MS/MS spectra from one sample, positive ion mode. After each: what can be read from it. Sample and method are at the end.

MsmsSpectrum(Spectrum="F1", Pepmass=556.4419, PrecursorCharge="1+", peak_mz=[80.9480,87.0440,89.0597,90.0631,90.9766,133.0862,134.0896,158.9641,177.1123,216.9223,226.9516,239.1496,371.2274,372.2310], intensity=[5,5,100,5,8,61,5,5,16,8,6,3,16,4], annotation=["","C4H7O2+","C4H9O2+","","","C6H13O3+","","","C8H17O4+","","","","C16H35O9+",""])
Interpretation: [M+NH4]+ of C28H58O9; probably Octaethylene glycol monododecyl ether, CCCCCCCCCCCCOCCOCCOCCOCCOCCOCCOCCOCCO or a near isomer. Likely class: Organooxygen compounds. It comes off at 6.9 min.
Candidates for C28H58O9 [M+NH4]+, with the chance of each: Octaethylene glycol monododecyl ether, CCCCCCCCCCCCOCCOCCOCCOCCOCCOCCOCCOCCO: 0.72; not listed: 0.28

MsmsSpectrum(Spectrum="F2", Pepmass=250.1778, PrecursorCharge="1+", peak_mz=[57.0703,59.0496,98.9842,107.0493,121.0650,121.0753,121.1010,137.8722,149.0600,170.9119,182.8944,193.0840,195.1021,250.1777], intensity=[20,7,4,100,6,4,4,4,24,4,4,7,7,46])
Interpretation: Small ions: 59.0496 C3H7O+, 57.0703 C4H9+. It comes off at 7.0 min.

MsmsSpectrum(Spectrum="F3", Pepmass=414.3213, PrecursorCharge="1+", peak_mz=[57.0704,64.9777,71.0858,85.1012,89.0597,90.9767,119.0857,121.0650,122.0684,133.0862,165.0911,209.1174,271.1541,272.1573], intensity=[20,32,48,30,80,34,22,100,9,42,41,11,100,16], annotation=["C4H9+","","C5H11+","C6H13+","","","C9H11+","C8H9O+","","","C10H13O2+","C12H17O3+","C14H23O5+",""])
Interpretation: Tentatively nonoxynol 4, CCCCCCCCCc1ccc(OCCOCCOCCOCCO)cc1 or a related isomer (C23H40O5, [M+NH4]+). It comes off at 6.9 min.
Candidates for C23H40O5 [M+NH4]+, with the chance of each: CCCCCCC(C)(C)c1ccc(OCCOCCOCCOCCO)cc1: 0.30; nonoxynol 4, CCCCCCCCCc1ccc(OCCOCCOCCOCCO)cc1: 0.19; not listed: 0.51

MsmsSpectrum(Spectrum="F4", Pepmass=380.3371, PrecursorCharge="1+", peak_mz=[57.0703,89.0597,90.0630,90.9766,107.0704,133.0862,134.0895,151.0965,177.1125,195.1232,196.1265], intensity=[3,83,3,2,5,47,4,9,8,100,10], annotation=["","","","","C4H11O3+","","","C6H15O4+","","C8H19O5+",""])
Interpretation: Tentatively 3,6,9,12-Tetraoxatetracosan-1-ol, CCCCCCCCCCCCOCCOCCOCCOCCO or a related isomer (C20H42O5, [M+NH4]+). Likely class: Organooxygen compounds. It comes off at 6.9 min.
Candidates for C20H42O5 [M+NH4]+, with the chance of each: 3,6,9,12-Tetraoxatetracosan-1-ol, CCCCCCCCCCCCOCCOCCOCCOCCO: 0.69; 2-[2-[2-(2-dodecan-2-yloxyethoxy)ethoxy]ethoxy]ethanol, CCCCCCCCCCC(C)OCCOCCOCCOCCO: 0.09; 2-[2-[2-(2-dodecan-3-yloxyethoxy)ethoxy]ethoxy]ethanol, CCCCCCCCCC(CC)OCCOCCOCCOCCO: 0.06; not listed: 0.16

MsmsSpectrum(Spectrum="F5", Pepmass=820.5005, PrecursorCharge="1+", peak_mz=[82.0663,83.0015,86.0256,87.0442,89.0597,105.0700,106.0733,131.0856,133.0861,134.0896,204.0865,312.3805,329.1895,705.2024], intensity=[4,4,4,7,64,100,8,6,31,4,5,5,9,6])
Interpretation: Small ions: 133.0861 C6H13O3+, 131.0856 C10H11+, 105.0700 C8H9+, 89.0597 C4H9O2+, 87.0442 C4H7O2+. It comes off at 7.1 min.

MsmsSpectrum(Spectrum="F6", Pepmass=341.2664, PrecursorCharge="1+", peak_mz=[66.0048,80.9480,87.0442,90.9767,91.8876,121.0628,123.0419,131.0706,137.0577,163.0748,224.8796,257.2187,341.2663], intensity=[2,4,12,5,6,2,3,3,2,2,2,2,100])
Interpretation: The ion is C18H38NaO4+. This ion alone may not settle the call. It comes off at 7.1 min.

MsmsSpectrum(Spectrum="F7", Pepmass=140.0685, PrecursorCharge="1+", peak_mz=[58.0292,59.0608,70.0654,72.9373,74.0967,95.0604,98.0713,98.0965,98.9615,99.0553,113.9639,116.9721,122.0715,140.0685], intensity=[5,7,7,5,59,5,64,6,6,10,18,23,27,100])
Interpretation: Small ions: 99.0553 C4H7N2O+, 98.0713 C4H8N3+, 95.0604 C5H7N2+, 70.0654 C4H8N+, 59.0608 C2H7N2+, 58.0292 C2H4NO+. It comes off at 7.0 min.

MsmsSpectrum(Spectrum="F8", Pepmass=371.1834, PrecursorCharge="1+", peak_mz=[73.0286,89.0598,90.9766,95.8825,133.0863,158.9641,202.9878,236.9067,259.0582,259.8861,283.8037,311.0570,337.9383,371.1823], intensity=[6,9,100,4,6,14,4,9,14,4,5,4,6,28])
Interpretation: The ion is C20H28NaO5+. This ion alone may not settle the call. Much of the strong signal is not assigned to this ion. It comes off at 7.0 min.

MsmsSpectrum(Spectrum="F9", Pepmass=289.2373, PrecursorCharge="1+", peak_mz=[57.0703,58.0737,73.0286,89.0598,90.9766,99.1171,171.1380,172.1413,214.1405], intensity=[60,3,3,5,4,4,100,11,2], annotation=["C4H9+","","","","","","C10H19O2+","",""])
Interpretation: Tentatively 2-(2-butoxyethoxy)ethyl 2-ethylhexanoate, CCCCOCCOCCOC(=O)C(CC)CCCC (C16H32O4, [M+H]+). Likely class: Fatty Acyls. It comes off at 7.0 min.
Candidates for C16H32O4 [M+H]+, with the chance of each: 2-(2-butoxyethoxy)ethyl 2-ethylhexanoate, CCCCOCCOCCOC(=O)C(CC)CCCC: 0.51; not listed: 0.49

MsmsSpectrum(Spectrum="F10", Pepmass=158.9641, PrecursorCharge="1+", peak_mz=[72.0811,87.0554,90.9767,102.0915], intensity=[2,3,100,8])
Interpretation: Likely inorganic or metal-containing ion. It comes off at 6.8 min.

MsmsSpectrum(Spectrum="F11", Pepmass=336.3106, PrecursorCharge="1+", peak_mz=[57.0703,64.9778,89.0597,90.0630,90.9767,107.0704,133.0862,151.0966,152.0999,158.9642], intensity=[3,3,81,4,7,4,13,100,7,3], annotation=["","","","","","C4H11O3+","","C6H15O4+","",""])
Interpretation: [M+NH4]+ of C18H38O4; probably Triethylene Glycol Monododecyl Ether, CCCCCCCCCCCCOCCOCCOCCO or a near isomer. It comes off at 7.0 min.
Candidates for C18H38O4 [M+NH4]+, with the chance of each: Triethylene Glycol Monododecyl Ether, CCCCCCCCCCCCOCCOCCOCCO: 0.78; 2-[2-(2-dodecan-2-yloxyethoxy)ethoxy]ethanol, CCCCCCCCCCC(C)OCCOCCOCCO: 0.05; 2-[2-(2-dodecan-3-yloxyethoxy)ethoxy]ethanol, CCCCCCCCCC(CC)OCCOCCOCCO: 0.04; not listed: 0.13

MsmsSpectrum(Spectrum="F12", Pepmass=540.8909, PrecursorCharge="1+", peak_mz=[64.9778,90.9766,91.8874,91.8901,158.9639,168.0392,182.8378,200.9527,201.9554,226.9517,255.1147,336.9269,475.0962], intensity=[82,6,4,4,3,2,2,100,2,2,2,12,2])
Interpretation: Likely inorganic or metal-containing ion. It comes off at 7.1 min.

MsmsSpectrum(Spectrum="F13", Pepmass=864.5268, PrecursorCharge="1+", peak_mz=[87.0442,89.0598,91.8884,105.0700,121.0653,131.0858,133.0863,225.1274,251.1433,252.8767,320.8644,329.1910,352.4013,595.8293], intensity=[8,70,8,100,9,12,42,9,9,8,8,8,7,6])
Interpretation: Small ions: 133.0863 C6H13O3+, 131.0858 C10H11+, 121.0653 C8H9O+, 105.0700 C8H9+, 89.0598 C4H9O2+, 87.0442 C4H7O2+. It comes off at 7.1 min.

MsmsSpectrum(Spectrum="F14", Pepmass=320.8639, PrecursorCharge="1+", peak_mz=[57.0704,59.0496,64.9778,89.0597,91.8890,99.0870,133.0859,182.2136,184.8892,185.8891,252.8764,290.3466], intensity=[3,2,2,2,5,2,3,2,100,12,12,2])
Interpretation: Likely inorganic or metal-containing ion. It comes off at 6.9 min.

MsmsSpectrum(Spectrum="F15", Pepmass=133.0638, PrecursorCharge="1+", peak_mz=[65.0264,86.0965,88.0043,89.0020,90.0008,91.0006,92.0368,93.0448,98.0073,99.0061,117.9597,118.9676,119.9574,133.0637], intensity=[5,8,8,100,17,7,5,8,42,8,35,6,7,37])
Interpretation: Small ions: 93.0448 C5H5N2+, 86.0965 C5H12N+. It comes off at 7.0 min.

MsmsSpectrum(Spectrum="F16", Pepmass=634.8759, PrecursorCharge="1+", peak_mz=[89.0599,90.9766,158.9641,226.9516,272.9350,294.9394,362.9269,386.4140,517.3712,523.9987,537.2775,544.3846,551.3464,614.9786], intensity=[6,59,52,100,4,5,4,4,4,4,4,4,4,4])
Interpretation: Likely inorganic or metal-containing ion. It comes off at 6.9 min.

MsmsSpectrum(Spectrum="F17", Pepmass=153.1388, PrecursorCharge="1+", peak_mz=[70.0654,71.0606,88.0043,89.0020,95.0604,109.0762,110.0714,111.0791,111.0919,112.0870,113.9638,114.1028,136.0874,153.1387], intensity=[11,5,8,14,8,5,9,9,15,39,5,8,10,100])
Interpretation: The ion is C9H17N2+. A better scan would help confirm this. It comes off at 7.1 min.

MsmsSpectrum(Spectrum="F18", Pepmass=424.3633, PrecursorCharge="1+", peak_mz=[89.0597,90.0631,133.0862,134.0894,151.0965,177.1123,195.1234,239.1489,240.1523], intensity=[100,3,69,3,6,9,5,67,8], annotation=["","","","","C6H15O4+","","C8H19O5+","C10H23O6+",""])
Interpretation: [M+NH4]+ of C22H46O6; probably Laureth-5, CCCCCCCCCCCCOCCOCCOCCOCCOCCO or a near isomer. Likely class: Organooxygen compounds. It comes off at 6.9 min.
Candidates for C22H46O6 [M+NH4]+, with the chance of each: Laureth-5, CCCCCCCCCCCCOCCOCCOCCOCCOCCO: 0.49; CCCCCCCCCCC(C)OCCOCCOCCOCCOCCO: 0.17; CCCCCCCCCC(CC)OCCOCCOCCOCCOCCO: 0.09; CCCCCCCC(CCCC)OCCOCCOCCOCCOCCO: 0.04; not listed: 0.21

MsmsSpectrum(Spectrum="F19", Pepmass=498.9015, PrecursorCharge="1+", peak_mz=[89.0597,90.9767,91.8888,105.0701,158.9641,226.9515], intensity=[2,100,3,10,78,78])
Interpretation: Likely salt cluster ion: C7H3O10F6Na6+. It comes off at 7.1 min.

MsmsSpectrum(Spectrum="F20", Pepmass=644.4947, PrecursorCharge="1+", peak_mz=[73.0652,87.0442,89.0598,90.0631,90.9767,133.0863,134.0896,158.9641,177.1123,221.1389,226.9518,459.2802,578.4739,600.1122], intensity=[4,9,100,5,9,60,4,6,13,3,8,3,3,3], annotation=["","C4H7O2+","C4H9O2+","","","C6H13O3+","","","C8H17O4+","","","","",""])
Interpretation: Likely formula C32H66O11 ([M+NH4]+, ion C32H70NO11+). Likely class: Organooxygen compounds. It comes off at 6.8 min.
Candidates for C32H66O11 [M+NH4]+, with the chance of each: CCCCCCCCCCCCOCCOCCOCCOCCOCCOCCOCCOCCOCCOCCO: 0.37; CC(C)CC(C)CC(CC(C)C)OCCOCCOCCOCCOCCOCCOCCOCCOCCOCCO: 0.06; CCCCCCCCCCC(C)OCCOCCOCCOCCOCCOCCOCCOCCOCCOCCO (in silico): 0.04; not listed: 0.53

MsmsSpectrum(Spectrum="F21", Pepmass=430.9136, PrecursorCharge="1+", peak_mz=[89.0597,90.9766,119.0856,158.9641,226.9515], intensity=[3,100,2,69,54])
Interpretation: Likely salt cluster ion: C6H6O12Na7+. It comes off at 7.0 min.

MsmsSpectrum(Spectrum="F22", Pepmass=101.0710, PrecursorCharge="1+", peak_mz=[59.0608,60.0448,101.0710], intensity=[100,25,6], annotation=["C2H7N2+","C2H6NO+","C4H9N2O+ (precursor)"])
Interpretation: Likely formula C4H8N2O ([M+H]+, ion C4H9N2O+). Likely class: Carboxylic acids and derivatives. It comes off at 6.9 min.
Candidates for C4H8N2O [M+H]+, with the chance of each: N-(1-aminoethylidene)acetamide, CC(=O)N=C(C)N: 0.20; N-(methyliminomethyl)acetamide, CN=CNC(C)=O: 0.05; not listed: 0.75

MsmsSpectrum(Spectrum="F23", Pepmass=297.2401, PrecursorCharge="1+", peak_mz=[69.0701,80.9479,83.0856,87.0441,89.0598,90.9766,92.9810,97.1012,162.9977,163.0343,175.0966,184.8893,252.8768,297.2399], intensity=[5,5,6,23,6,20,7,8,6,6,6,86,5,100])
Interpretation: The ion is C16H34NaO3+. This ion alone may not settle the call. It comes off at 7.0 min.

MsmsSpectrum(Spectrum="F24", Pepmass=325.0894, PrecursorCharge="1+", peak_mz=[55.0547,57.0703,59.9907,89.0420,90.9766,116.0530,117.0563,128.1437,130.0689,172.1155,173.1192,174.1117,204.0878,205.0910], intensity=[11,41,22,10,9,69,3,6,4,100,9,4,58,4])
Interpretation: Small ions: 57.0703 C4H9+, 55.0547 C4H7+. It comes off at 6.9 min.

MsmsSpectrum(Spectrum="F25", Pepmass=468.3896, PrecursorCharge="1+", peak_mz=[87.0441,89.0597,90.0630,128.9536,133.0862,134.0894,177.1123,195.1234,239.1486,283.1750,284.1786], intensity=[2,100,4,3,63,4,16,3,3,55,6], annotation=["","","","","","","","","","C12H27O7+",""])
Interpretation: Likely formula C24H50O7 ([M+NH4]+, ion C24H54NO7+). It comes off at 6.9 min.
Candidates for C24H50O7 [M+NH4]+, with the chance of each: Hexaethylene glycol monododecyl ether, CCCCCCCCCCCCOCCOCCOCCOCCOCCOCCO: 0.38; CCCCCCCCCCC(C)OCCOCCOCCOCCOCCOCCO (in silico): 0.05; not listed: 0.57

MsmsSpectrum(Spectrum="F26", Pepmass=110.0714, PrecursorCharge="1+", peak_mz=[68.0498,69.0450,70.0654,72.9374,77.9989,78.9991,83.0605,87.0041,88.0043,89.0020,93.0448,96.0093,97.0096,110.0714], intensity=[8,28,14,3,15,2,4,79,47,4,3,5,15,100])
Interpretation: Ion formula probably C5H8N3+. A better scan would help confirm this. Much of the strong signal is not assigned to this ion. It comes off at 7.1 min.

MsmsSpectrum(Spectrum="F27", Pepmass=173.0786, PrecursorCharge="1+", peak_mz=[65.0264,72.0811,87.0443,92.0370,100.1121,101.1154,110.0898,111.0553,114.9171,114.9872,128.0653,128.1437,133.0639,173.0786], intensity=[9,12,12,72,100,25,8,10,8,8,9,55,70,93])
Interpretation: Ion formula probably C6H14NaO4+. This ion alone may not settle the call. Much of the strong signal is not assigned to this ion. It comes off at 6.8 min.

MsmsSpectrum(Spectrum="F28", Pepmass=124.0871, PrecursorCharge="1+", peak_mz=[56.0500,68.0498,81.0448,82.0527,83.0605,84.0445,97.0760,107.0605,124.0872], intensity=[1,1,2,3,12,12,1,3,100], annotation=["C3H6N+","C4H6N+","C4H5N2+","","C4H7N2+","","C5H9N2+","C6H7N2+","C6H10N3+ (precursor)"])
Interpretation: The ion is C6H10N3+. It comes off at 7.0 min.

MsmsSpectrum(Spectrum="F29", Pepmass=600.4684, PrecursorCharge="1+", peak_mz=[64.9778,87.0441,89.0597,90.0630,131.0706,133.0862,134.0897,177.1123,200.9524,221.1388,415.2542], intensity=[2,3,100,4,3,62,3,11,2,2,5], annotation=["","","C4H9O2+","","","C6H13O3+","","C8H17O4+","","","C18H39O10+"])
Interpretation: [M+NH4]+ of C30H62O10; probably Polidocanol, CCCCCCCCCCCCOCCOCCOCCOCCOCCOCCOCCOCCOCCO or a near isomer. It comes off at 6.9 min.
Candidates for C30H62O10 [M+NH4]+, with the chance of each: Polidocanol, CCCCCCCCCCCCOCCOCCOCCOCCOCCOCCOCCOCCOCCO: 0.85; not listed: 0.15

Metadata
MS platform: Q Exactive
Study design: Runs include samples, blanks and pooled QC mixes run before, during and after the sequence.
Dataset: Laboratory UC Berkeley Metabolomics
